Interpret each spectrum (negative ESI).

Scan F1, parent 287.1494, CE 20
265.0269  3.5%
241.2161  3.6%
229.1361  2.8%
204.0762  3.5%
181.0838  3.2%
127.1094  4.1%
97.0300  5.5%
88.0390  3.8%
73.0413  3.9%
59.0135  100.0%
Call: Ion formula probably C14H23O6-. (p = 0.88). RT = 54 s.
Peak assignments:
59.0135 C2H3O2-
97.0300 C5H5O2-

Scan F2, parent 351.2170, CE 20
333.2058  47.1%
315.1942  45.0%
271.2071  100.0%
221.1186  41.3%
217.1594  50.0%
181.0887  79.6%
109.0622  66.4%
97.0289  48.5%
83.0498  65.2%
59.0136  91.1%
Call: The ion is C20H31O5-. RT = 52 s

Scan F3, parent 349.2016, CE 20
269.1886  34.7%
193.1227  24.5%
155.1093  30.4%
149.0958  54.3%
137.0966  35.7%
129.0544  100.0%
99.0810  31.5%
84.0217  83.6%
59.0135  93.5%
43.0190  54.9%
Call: The ion is C20H29O5-. RT = 52 s

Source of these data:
Organism listed for the study: Mesocricetus auratus
Mass spectrometer: Agilent 6545 QTOF
Preparation in this study: Right brain hemisphere snap-frozen, lipids extracted at CEMBIO; reversed-phase UHPLC (Poroshell 120 EC-C18) with Agilent 6545 QTOF-MS, positive and negative ESI, iterative MS/MS.
Run details: material: Brain; chromatography: Reversed phase; Agilent InfinityLab Poroshell 120 EC-C18 (100 x 3mm,2.7um)
Data set: Advanced Lipidomics Using UHPLC-ESI-QTOF-MS/MS Reveals Novel Lipids in Hibernating Syrian Hamsters
Repository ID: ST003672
